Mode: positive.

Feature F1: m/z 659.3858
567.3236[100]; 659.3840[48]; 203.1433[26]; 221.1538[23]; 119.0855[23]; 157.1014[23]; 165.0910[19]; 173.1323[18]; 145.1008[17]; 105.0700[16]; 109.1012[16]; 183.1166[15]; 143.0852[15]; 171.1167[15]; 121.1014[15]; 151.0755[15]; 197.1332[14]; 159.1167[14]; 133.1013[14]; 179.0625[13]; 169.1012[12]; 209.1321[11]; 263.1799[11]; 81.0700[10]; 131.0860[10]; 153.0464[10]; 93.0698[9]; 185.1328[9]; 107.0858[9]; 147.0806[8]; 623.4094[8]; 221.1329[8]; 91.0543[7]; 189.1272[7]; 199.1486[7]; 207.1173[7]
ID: Low-mass fragments fit 173.1323 C13H17+, 171.1167 C13H15+, 169.1012 C13H13+, 159.1167 C12H15+, 157.1014 C12H13+, 145.1008 C11H13+, 143.0852 C11H11+, 133.1013 C10H13+, 131.0860 C10H11+, 121.1014 C9H13+, 119.0855 C9H11+, 109.1012 C8H13+, 107.0858 C8H11+, 105.0700 C8H9+, 93.0698 C7H9+, 91.0543 C7H7+, 81.0700 C6H9+. Ranked ion formulas (unconfirmed): C41H56O5P+ (score 0.22, explains 100%). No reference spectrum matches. Retention 9.9 min.

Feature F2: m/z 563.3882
133.1012[100] "C10H13+"; 173.1325[53] "C13H17+"; 471.3260[50] "C33H43O2+"; 157.1012[49] "C12H13+"; 171.1168[36] "C13H15+"; 145.1012[26] "C11H13+"; 221.1537[25] "C14H21O2+"; 203.1431[24] "C14H19O+"; 563.3879[24] "C40H51O2+ precursor"; 165.0910[23] "C10H13O2+"; 119.0856[23] "C9H11+"; 143.0854[21] "C11H11+"; 209.1324[20] "C16H17+"; 263.1801[16] "C20H23+"; 105.0700[15] "C8H9+"; 183.1168[15] "C14H15+"; 169.1013[15] "C13H13+"; 221.1326[15] "C17H17+"; 159.1169[14] "C12H15+"; 131.0856[13] "C10H11+"; 81.0699[12] "C6H9+"; 158.1088[12] "C12H14+•"; 199.1481[11] "C15H19+"; 147.0806[10] "C10H11O+"; 121.1011[9] "C9H13+"; 261.1852[9] "C17H25O2+"; 211.1479[9] "C16H19+"; 197.1327[9] "C15H17+"; 95.0856[9] "C7H11+"; 151.0754[9] "C9H11O2+"; 107.0855[8] "C8H11+"; 93.0700[8] "C7H9+"; 235.1486[8] "C18H19+"; 207.1382[7] "C13H19O2+"; 223.1477[7] "C17H19+"; 147.1169[7] "C11H15+"
ID: Likely formula C40H50O2 ([M+H]+, ion C40H51O2+). Class: Prenol lipids. Estimated probability 0.80. Retention 10.5 min.

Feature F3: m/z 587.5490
587.5491[100] "C36H72N2NaO2+ precursor"; 90.0550[26] "C3H8NO2+"; 312.2538[16]; 330.2631[4]; 298.2376[3]; 76.0396[2] "C2H6NO2+"; 123.1170[2] "C9H15+"; 205.1956[2] "C15H25+"; 135.1171[1] "C10H15+"; 83.0860[1] "C6H11+"; 109.1014[1] "C8H13+"; 223.2071[1]; 121.1011[1] "C9H13+"; 280.2279[1] "C17H30NO2+"; 344.2787[1]; 252.2329[1]; 81.0700[1]; 273.3034[1]; 195.8916[1]; 230.1796[1]; 439.3561[1]; 95.0849[1]; 228.9820[1]; 126.9084[1]
ID: [M+Na]+ of C36H72N2O2; a weak lead is N-[2-(hexadecanoylamino)ethyl]octadecanamide, CCCCCCCCCCCCCCCCCC(=O)NCCNC(=O)CCCCCCCCCCCCCCC or something close to it. This ion alone may not settle the call. Estimated probability 0.51. Retention 11.1 min.

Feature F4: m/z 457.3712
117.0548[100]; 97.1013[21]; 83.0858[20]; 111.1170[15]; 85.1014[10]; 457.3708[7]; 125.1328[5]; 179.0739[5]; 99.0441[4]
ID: Ranked ion formulas (unconfirmed): C27H53O3S+ (score 0.62, explains 100%). If right, neutral C27H52O3S, [M+H]+. Assuming C27H53O3S+: assigned ions: 179.0739 C7H15O3S+, 125.1328 C9H17+, 117.0548 C5H9O3+, 111.1170 C8H15+, 99.0441 C5H7O2+, 97.1013 C7H13+, 85.1014 C6H13+, 83.0858 C6H11+. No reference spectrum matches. Retention 11.4 min.

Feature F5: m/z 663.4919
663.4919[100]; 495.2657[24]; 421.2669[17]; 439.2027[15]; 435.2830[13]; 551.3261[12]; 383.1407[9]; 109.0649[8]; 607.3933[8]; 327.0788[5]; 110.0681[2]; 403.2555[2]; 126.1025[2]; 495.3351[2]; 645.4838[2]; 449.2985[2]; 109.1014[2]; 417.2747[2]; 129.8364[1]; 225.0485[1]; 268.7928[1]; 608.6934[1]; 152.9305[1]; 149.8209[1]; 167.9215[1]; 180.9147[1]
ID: Best ion formula, uncertain: C36H68N2NaO7+. Retention 11.6 min.

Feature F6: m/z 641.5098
120.0656[100] "C4H10NO3+"; 159.0766[75] "C6H11N2O3+"; 102.0550[22] "C4H8NO2+"; 623.4966[17]; 381.2754[17] "C21H37N2O4+"; 280.2280[15] "C17H30NO2+"; 395.2905[14] "C22H39N2O4+"; 294.2419[13] "C18H32NO2+"; 399.2834[12]; 413.3026[12] "C22H41N2O5+"; 130.0500[11] "C5H8NO3+"; 95.0855[10] "C7H11+"; 252.2328[9] "C16H30NO+"; 83.0857[9] "C6H11+"; 266.2481[8] "C17H32NO+"; 97.1010[7] "C7H13+"; 109.1014[7] "C8H13+"; 330.2645[6] "C18H36NO4+"; 106.0500[6] "C3H8NO3+"; 219.2115[6] "C16H27+"; 223.2057[6] "C15H27O+"; 237.2214[5] "C16H29O+"; 135.1167[5] "C10H15+"; 123.1168[5] "C9H15+"; 121.1011[5] "C9H13+"; 81.0701[5] "C6H9+"; 145.0610[4] "C5H9N2O3+"; 312.2523[4]; 344.2800[4]; 284.2580[3]; 316.2512[3]; 205.1958[3]; 308.2589[3]; 369.9200[3]; 97.0645[2]; 219.1765[2]
ID: [M+H]+ of C36H68N2O7; a weak lead is CC(C)CCCCCCCCCCCC(=O)OC(CCCCCCCCCCC(C)C)CC(=O)NCC(=O)NC(CO)C(=O)O or something close to it. Class: Carboxylic acids and derivatives. Estimated probability 0.51. Retention 11.6 min.
Chance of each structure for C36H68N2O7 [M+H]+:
0.11 CC(C)CCCCCCCCCCCC(=O)OC(CCCCCCCCCCC(C)C)CC(=O)NCC(=O)NC(CO)C(=O)O
0.08 Topostin D (D640), CCCCCCCCCCCCCC(CC(=O)NCC(=O)NC(CO)C(=O)O)OC(=O)CCCCCCCCCCCC(C)C
0.81 not listed

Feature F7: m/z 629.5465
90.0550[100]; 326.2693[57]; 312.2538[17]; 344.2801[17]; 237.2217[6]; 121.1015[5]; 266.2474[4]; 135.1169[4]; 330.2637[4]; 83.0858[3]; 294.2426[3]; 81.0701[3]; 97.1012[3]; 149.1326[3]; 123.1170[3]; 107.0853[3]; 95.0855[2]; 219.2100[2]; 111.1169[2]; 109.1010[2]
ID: Ranked ion formulas (unconfirmed): C36H73N2O6+ (score 0.81, explains 97%). Assuming C36H73N2O6+: fragment formulas: 344.2801 C19H38NO4+, 326.2693 C19H36NO3+, 312.2538 C18H34NO3+, 266.2474 C17H32NO+, 237.2217 C16H29O+, 121.1015 C9H13+, 90.0550 C3H8NO2+. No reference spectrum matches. Retention 11.7 min.

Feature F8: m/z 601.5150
90.0550[100] "C3H8NO2+"; 326.2692[51] "C19H36NO3+"; 312.2529[18] "C18H34NO3+"; 344.2802[16] "C19H38NO4+"; 219.2111[5] "C16H27+"; 266.2478[5] "C17H32NO+"; 121.1012[5] "C9H13+"; 76.0396[5] "C2H6NO2+"; 83.0858[5] "C6H11+"; 237.2213[4] "C16H29O+"; 97.1012[4] "C7H13+"; 330.2643[4] "C18H36NO4+"; 95.0857[4] "C7H11+"; 135.1168[4]; 109.1013[3]; 81.0701[3]; 149.1327[3]; 294.2437[2]; 93.0699[2]
ID: Best ion formula, uncertain: C34H69N2O6+. This ion alone may not settle the call. Estimated probability 0.83. Retention 11.7 min.

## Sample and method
MS platform: Q Exactive
Run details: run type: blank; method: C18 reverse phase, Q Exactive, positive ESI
Data set: Lab ETNP 2017 and 2018
Tags: DOM, marine metabolomes
